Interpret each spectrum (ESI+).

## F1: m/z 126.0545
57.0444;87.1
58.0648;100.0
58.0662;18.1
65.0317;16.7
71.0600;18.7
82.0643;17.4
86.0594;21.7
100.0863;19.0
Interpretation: Likely formula C6H7NO2 ([M+H]+, ion C6H8NO2+). tR 4.2 min. Collision energy 35.

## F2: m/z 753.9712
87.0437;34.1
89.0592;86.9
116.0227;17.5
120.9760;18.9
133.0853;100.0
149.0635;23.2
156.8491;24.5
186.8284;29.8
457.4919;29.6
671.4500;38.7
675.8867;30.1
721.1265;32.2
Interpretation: No confident match or formula. The spectrum may be mixed. tR 4.3 min. Collision energy 35.

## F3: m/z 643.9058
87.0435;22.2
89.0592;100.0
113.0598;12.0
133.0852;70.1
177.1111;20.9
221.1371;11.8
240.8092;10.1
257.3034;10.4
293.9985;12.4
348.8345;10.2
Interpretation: No confident match or formula. The spectrum may be mixed. tR 4.3 min. Collision energy 35.

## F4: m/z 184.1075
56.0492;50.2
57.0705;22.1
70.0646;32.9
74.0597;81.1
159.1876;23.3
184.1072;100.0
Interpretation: Likely formula C8H13N3O2 ([M+H]+, ion C8H14N3O2+). tR 4.3 min. Collision energy 35.
Peak formulas, by exact mass: m/z 184.1072 C8H14N3O2+ (precursor); m/z 74.0597 C3H8NO+; m/z 70.0646 C4H8N+; m/z 57.0705 C4H9+; m/z 56.0492 C3H6N+

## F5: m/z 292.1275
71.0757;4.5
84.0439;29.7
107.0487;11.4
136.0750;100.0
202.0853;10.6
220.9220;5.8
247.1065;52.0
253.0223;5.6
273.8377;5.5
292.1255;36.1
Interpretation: Tentative composition C14H18N3O4+. Likely class: Carboxylic acids and derivatives. tR 4.3 min. Collision energy 35.
Peak formulas, by exact mass: m/z 292.1255 C14H18N3O4+ (precursor); m/z 247.1065 C13H15N2O3+ (loss of CH3NO); m/z 202.0853 C12H12NO2+ (loss of C2H6N2O2); m/z 136.0750 C8H10NO+; m/z 107.0487 C7H7O+; m/z 84.0439 C4H6NO+

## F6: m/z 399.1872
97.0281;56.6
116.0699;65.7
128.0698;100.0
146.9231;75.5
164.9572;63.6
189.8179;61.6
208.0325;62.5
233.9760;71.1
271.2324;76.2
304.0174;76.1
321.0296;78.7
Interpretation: Tentative composition C17H27N4O7+. A better scan would help confirm this. Some main peaks are unassigned, so the spectrum may be mixed. tR 4.3 min. Collision energy 35.

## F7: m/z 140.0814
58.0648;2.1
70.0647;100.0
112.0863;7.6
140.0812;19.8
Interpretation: Likely formula C6H9N3O ([M+H]+, ion C6H10N3O+). tR 4.3 min. Collision energy 35.
Peak formulas, by exact mass: m/z 140.0812 C6H10N3O+ (precursor); m/z 112.0863 C5H10N3+ (loss of CO); m/z 70.0647 C4H8N+ (loss of C2H2N2O)

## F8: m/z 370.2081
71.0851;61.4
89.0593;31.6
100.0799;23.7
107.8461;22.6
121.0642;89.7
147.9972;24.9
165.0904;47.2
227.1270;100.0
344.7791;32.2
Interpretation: Unknown. The spectrum may be mixed. tR 4.2 min. Collision energy 35.

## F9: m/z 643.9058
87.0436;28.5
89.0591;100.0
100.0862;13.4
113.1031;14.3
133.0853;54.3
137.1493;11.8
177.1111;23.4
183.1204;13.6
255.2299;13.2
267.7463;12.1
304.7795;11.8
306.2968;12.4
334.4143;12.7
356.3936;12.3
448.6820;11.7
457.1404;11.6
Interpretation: No confident match or formula. The spectrum may be mixed. tR 4.3 min. Collision energy 35.

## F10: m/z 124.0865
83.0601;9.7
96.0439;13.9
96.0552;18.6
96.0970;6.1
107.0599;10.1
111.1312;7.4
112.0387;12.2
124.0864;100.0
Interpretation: The ion is C6H10N3+. A better scan would help confirm this. tR 4.4 min. Collision energy 35.

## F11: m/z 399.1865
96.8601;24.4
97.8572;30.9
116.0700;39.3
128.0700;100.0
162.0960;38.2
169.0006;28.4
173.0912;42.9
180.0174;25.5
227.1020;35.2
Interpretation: Tentative composition C17H27N4O7+. tR 4.2 min. Collision energy 35.
Ranked candidates for C17H26N4O7 [M+H]+: 0.12 CC1NC(=O)C(C)OC(=O)C2CCCN2C(=O)CNC(=O)C(C(C)O)NC1=O (in silico); 0.88 none of these
Peak formulas, by exact mass: m/z 227.1020 C10H15N2O4+; m/z 173.0912 C7H13N2O3+; m/z 128.0700 C6H10NO2+; m/z 116.0700 C5H10NO2+

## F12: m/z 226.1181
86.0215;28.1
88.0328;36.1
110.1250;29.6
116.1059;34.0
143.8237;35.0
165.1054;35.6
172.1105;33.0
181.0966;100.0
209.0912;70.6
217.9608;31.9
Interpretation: Tentative composition C10H16N3O3+. tR 4.2 min. Collision energy 35.

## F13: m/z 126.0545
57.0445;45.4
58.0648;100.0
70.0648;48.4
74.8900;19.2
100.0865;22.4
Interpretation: Likely formula C6H7NO2 ([M+H]+, ion C6H8NO2+). tR 4.3 min. Collision energy 35.
Peak formulas, by exact mass: m/z 70.0648 C4H8N+ (loss of C2O2)

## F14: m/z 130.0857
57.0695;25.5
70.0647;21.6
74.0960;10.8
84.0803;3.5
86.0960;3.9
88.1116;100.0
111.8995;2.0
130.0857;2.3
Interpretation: Likely formula C6H11NO2 ([M+H]+, ion C6H12NO2+). The spectrum may be mixed. tR 4.3 min. Collision energy 35.

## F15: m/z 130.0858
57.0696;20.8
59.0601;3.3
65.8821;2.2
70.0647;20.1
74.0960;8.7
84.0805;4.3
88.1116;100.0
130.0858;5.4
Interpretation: Likely formula C6H11NO2 ([M+H]+, ion C6H12NO2+). The spectrum may be mixed. tR 4.3 min. Collision energy 35.

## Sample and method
Species: Homo sapiens
Mass spectrometer: Obitrap ID-X Tribrid
Study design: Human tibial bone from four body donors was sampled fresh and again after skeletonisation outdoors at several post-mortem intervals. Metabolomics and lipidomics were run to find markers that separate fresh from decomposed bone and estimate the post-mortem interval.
This injection: method: HILIC, positive ESI, metabolomics; time: 2-10 days (fresh, pre-placement); clinical group: deceased body donor; material: tibial bone; decomposition stage: Fresh
Title: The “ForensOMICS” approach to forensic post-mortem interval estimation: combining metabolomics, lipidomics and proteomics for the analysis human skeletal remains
